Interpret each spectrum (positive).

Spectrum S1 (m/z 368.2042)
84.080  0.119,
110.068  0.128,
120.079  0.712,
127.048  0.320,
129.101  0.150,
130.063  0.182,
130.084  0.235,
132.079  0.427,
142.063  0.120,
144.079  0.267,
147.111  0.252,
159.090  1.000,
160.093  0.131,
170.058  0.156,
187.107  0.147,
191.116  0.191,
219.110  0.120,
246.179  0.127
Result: Fragments with one fitting formula: 84.080 C5H10N+. RT = 2.8 min

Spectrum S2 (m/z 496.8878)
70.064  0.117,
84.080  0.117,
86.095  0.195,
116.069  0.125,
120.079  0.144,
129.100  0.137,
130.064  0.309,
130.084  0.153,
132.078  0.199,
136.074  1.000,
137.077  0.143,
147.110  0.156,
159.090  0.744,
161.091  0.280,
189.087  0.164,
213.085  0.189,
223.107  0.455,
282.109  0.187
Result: Fragments with one fitting formula: 147.110 C6H15N2O2+, 130.064 C9H8N+, 116.069 C5H10NO2+, 86.095 C5H12N+, 84.080 C5H10N+, 70.064 C4H8N+. RT = 3.2 min

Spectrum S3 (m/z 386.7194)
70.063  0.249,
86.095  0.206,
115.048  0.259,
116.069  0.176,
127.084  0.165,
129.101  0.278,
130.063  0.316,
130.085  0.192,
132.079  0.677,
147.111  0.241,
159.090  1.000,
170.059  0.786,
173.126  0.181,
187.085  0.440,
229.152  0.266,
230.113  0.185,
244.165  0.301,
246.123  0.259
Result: Fragments with one fitting formula: 116.069 C5H10NO2+, 86.095 C5H12N+. RT = 2.8 min

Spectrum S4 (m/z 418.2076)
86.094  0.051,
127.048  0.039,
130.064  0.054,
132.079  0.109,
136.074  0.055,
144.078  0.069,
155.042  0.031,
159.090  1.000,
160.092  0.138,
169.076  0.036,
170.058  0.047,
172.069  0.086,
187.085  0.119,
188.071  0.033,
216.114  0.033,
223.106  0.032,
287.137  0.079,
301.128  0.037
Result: Fragments with one fitting formula: 86.094 C5H12N+. RT = 3.0 min

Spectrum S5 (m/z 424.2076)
86.094  0.035,
91.052  0.035,
102.053  0.028,
119.047  0.071 C8H7O+,
120.078  0.033,
132.101  0.091 C6H14NO2+,
136.074  1.000 C8H10NO+,
137.078  0.093,
147.043  0.024,
197.127  0.099 C10H17N2O2+,
198.127  0.024,
202.084  0.044 C12H12NO2+,
220.096  0.023,
243.132  0.118 C11H19N2O4+,
244.135  0.022,
265.116  0.174 C13H17N2O4+,
266.119  0.031,
293.111  0.034
Result: [M+H]+ of C20H29N3O7; a weak lead is Tyr-Leu-Glu, CC(C)CC(NC(=O)C(N)Cc1ccc(O)cc1)C(=O)NC(CCC(=O)O)C(=O)O or something close to it. Estimated probability 0.52. RT = 2.9 min

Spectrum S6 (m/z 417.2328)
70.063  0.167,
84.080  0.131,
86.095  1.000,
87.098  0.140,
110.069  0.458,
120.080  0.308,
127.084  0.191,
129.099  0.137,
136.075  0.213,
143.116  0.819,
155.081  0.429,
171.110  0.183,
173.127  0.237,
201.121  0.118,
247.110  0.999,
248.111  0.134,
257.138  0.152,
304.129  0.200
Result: Fragments with one fitting formula: 86.095 C5H12N+, 84.080 C5H10N+, 70.063 C4H8N+. RT = 2.7 min

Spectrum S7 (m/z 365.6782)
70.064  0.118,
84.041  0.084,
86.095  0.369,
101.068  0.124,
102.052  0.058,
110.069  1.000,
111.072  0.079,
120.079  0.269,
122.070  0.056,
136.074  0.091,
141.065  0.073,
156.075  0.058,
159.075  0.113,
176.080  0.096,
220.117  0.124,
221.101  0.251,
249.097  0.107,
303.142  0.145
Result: Fragments with one fitting formula: 101.068 C4H9N2O+, 86.095 C5H12N+, 70.064 C4H8N+. RT = 2.6 min

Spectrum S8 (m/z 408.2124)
86.095  0.226 C5H12N+,
110.069  0.054 C5H8N3+,
120.079  1.000,
121.082  0.057,
130.062  0.043,
130.084  0.029,
132.079  0.031,
136.073  0.203 C8H10NO+,
146.057  0.071 C9H8NO+,
148.059  0.089 C5H10NO4+,
159.089  0.052 C10H11N2+,
187.088  0.027,
188.067  0.036,
200.137  0.060 C9H18N3O2+,
233.163  0.166 C14H21N2O+,
234.145  0.027,
250.116  0.085 C12H16N3O3+,
261.143  0.052 C11H21N2O5+
Result: C20H30N3O6+; most likely C20H29N3O6 as [M+H]+. No structure assigned. Estimated probability 0.84. RT = 2.7 min.
Chance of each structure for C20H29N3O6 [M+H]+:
  Phe-Glu-Ile, CCC(C)C(NC(=O)C(CCC(=O)O)NC(=O)C(N)Cc1ccccc1)C(=O)O, p=10%
  Phe-Leu-Glu, CC(C)CC(NC(=O)C(N)Cc1ccccc1)C(=O)NC(CCC(=O)O)C(=O)O, p=5%
  Phe-Glu-Leu, CC(C)CC(NC(=O)C(CCC(=O)O)NC(=O)C(N)Cc1ccccc1)C(=O)O, p=5%
  Phe-Ile-Glu, CCC(C)C(NC(=O)C(N)Cc1ccccc1)C(=O)NC(CCC(=O)O)C(=O)O, p=4%
  something else, p=76%

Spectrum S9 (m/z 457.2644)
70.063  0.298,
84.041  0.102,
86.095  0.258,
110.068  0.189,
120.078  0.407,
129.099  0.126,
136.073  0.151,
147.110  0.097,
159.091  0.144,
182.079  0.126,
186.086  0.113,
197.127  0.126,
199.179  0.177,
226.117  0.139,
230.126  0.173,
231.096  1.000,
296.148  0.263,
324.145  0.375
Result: Fragments with one fitting formula: 147.110 C6H15N2O2+, 86.095 C5H12N+, 70.063 C4H8N+. RT = 2.7 min

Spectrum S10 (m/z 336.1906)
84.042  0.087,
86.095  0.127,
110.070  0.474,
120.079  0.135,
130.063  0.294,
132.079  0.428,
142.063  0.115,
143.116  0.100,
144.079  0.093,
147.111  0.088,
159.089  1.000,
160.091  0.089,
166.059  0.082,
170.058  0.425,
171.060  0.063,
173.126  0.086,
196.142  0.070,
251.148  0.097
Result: Fragments with one fitting formula: 86.095 C5H12N+. Candidate ion formulas, none certain: C17H26N3O4+ (93% of fragment height). RT = 2.8 min

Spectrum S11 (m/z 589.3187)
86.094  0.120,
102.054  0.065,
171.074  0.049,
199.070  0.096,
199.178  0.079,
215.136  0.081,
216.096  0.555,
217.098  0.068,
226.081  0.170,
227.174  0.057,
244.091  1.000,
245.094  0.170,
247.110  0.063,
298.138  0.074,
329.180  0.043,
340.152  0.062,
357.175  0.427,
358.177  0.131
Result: Fragments with one fitting formula: 102.054 C4H8NO2+, 86.094 C5H12N+. RT = 2.7 min

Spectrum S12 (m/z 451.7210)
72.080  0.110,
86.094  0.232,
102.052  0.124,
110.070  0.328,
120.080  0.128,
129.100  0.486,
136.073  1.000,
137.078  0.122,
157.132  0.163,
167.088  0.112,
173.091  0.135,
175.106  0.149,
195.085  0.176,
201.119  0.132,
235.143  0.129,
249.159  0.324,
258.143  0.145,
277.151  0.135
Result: Fragments with one fitting formula: 86.094 C5H12N+, 72.080 C4H10N+. RT = 2.7 min

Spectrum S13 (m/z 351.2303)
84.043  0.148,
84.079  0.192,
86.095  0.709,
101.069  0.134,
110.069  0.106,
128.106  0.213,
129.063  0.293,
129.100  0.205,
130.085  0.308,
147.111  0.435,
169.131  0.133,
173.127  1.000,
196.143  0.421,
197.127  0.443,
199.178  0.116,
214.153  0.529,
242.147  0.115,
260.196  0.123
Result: Fragments with one fitting formula: 101.069 C4H9N2O+, 86.095 C5H12N+, 84.079 C5H10N+. RT = 2.9 min

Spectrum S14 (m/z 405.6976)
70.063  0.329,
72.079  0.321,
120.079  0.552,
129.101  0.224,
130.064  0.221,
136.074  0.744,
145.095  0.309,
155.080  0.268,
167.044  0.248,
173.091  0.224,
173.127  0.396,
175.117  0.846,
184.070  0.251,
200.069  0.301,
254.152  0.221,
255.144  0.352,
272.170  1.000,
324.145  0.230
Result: Fragments with one fitting formula: 72.079 C4H10N+, 70.063 C4H8N+. RT = 2.6 min

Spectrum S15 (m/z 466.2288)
72.078  0.113,
86.095  0.105 C5H12N+,
120.079  0.264,
136.073  0.089 C8H10NO+,
159.111  1.000 C7H15N2O2+,
160.115  0.102,
166.085  0.118 C9H12NO2+,
175.087  0.148,
187.104  0.281,
200.069  0.323 C12H10NO2+,
203.100  0.118 C8H15N2O4+,
221.090  0.293 C11H13N2O3+,
222.093  0.084,
234.122  0.080 C12H16N3O2+,
235.113  0.073,
246.074  0.344,
263.099  0.263 C13H15N2O4+,
280.125  0.109 C13H18N3O4+
Result: Tentative composition C21H32N5O7+. Estimated probability 0.56. RT = 2.8 min.
Chance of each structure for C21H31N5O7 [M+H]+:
  CC(C)C(N)C(=O)NC(CO)C(=O)NC(CC(N)=O)C(=O)NC(Cc1ccccc1)C(=O)O, p=23%
  CC(C)C(NC(=O)C(N)CO)C(=O)NC(CC(N)=O)C(=O)NC(Cc1ccccc1)C(=O)O (in silico), p=4%
  something else, p=73%

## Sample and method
Organism or sample type: Mus musculus
MS platform: maXis
Run details: sex: male; extract: 50% methanol; treatment: Salmonella infection; material: feces; time: day 15; health: unhealthy (Salmonella infected); method: C18 reverse phase, positive ESI, Bruker maXis Impact
Title: SEED - Mouse Fecal Samples
